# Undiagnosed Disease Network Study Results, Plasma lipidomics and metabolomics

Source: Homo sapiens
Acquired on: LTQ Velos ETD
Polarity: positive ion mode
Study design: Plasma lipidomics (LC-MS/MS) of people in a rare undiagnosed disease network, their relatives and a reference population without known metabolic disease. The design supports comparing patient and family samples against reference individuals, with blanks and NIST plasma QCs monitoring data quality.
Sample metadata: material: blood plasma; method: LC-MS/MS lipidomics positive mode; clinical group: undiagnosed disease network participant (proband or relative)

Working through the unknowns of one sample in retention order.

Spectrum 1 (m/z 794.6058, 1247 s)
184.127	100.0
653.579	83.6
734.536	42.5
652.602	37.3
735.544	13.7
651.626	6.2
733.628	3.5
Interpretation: Best ion formula, uncertain: C46H85NO7P+. A better scan would help confirm this.

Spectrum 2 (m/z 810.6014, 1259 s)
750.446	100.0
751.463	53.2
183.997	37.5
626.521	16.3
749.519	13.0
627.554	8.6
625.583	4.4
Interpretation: Best ion formula, uncertain: C46H85NO8P+. A better scan would help confirm this. Some main peaks are unassigned, so the spectrum may be mixed.

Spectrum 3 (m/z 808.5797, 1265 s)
625.517	100.0
749.510	70.2 (C41H75NaO8P+)
146.982	55.3 (C2H5NaO4P+)
808.584	44.8 (C44H84NNaO8P+ (precursor))
603.535	30.2 (C39H71O4+)
184.074	11.4
465.238	3.7
Interpretation: Best ion formula, uncertain: C44H84NNaO8P+. Class: Glycerophospholipids. Estimated probability 0.64.

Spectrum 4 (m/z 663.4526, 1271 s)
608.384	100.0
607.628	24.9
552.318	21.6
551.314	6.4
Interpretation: Ion formula C42H64O4P+; adduct and structure open. A better scan would help confirm this. Some main peaks are unassigned, so the spectrum may be mixed.

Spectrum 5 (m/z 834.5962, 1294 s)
651.532	100.0
146.982	76.9 (C2H5NaO4P+)
629.551	37.3 (C41H73O4+)
775.526	21.1 (C43H77NaO8P+)
834.600	6.7 (C46H86NNaO8P+ (precursor))
491.254	6.2 (C25H41NaO6P+)
184.074	5.1
Interpretation: Best ion formula, uncertain: C46H86NNaO8P+. Class: Glycerophospholipids. Estimated probability 0.59.

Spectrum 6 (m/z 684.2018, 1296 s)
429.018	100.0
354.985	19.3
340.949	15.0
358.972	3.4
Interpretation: Reads as siloxane background ion. A better scan would help confirm this. Estimated probability 0.93.

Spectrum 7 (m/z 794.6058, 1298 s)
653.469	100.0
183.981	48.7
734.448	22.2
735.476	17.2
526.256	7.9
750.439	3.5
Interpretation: Best ion formula, uncertain: C46H85NO7P+. A better scan would help confirm this. Some main peaks are unassigned, so the spectrum may be mixed.

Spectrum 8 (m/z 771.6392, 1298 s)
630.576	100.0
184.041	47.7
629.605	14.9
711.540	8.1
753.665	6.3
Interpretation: Best ion formula, uncertain: C44H88N2O6P+. A better scan would help confirm this.

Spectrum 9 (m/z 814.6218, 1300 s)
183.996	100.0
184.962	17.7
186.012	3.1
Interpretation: Best ion formula, uncertain: C46H87NO8P+. The selected precursor is its M+2 isotope peak.

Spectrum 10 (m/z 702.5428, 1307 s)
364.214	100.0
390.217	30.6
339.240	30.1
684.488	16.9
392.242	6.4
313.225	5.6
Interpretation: Ion formula C39H77NO7P+; adduct and structure open. A better scan would help confirm this.

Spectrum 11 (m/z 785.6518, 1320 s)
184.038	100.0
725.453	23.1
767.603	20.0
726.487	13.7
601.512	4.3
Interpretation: Best ion formula, uncertain: C45H90N2O6P+.

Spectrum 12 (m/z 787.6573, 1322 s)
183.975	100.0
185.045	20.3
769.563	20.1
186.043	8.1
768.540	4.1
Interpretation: Best ion formula, uncertain: C45H90N2O6P+. The selected precursor is its M+2 isotope peak.

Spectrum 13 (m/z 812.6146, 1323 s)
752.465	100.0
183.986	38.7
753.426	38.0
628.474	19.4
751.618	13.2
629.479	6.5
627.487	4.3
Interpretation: Best ion formula, uncertain: C46H87NO8P+. A better scan would help confirm this. Some main peaks are unassigned, so the spectrum may be mixed.

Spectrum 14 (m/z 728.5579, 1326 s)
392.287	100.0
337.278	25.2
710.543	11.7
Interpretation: Best ion formula, uncertain: C41H79NO7P+. A better scan would help confirm this.

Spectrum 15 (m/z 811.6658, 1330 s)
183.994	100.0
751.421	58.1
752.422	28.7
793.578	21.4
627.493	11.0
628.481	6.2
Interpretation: Best ion formula, uncertain: C47H92N2O6P+. A better scan would help confirm this.
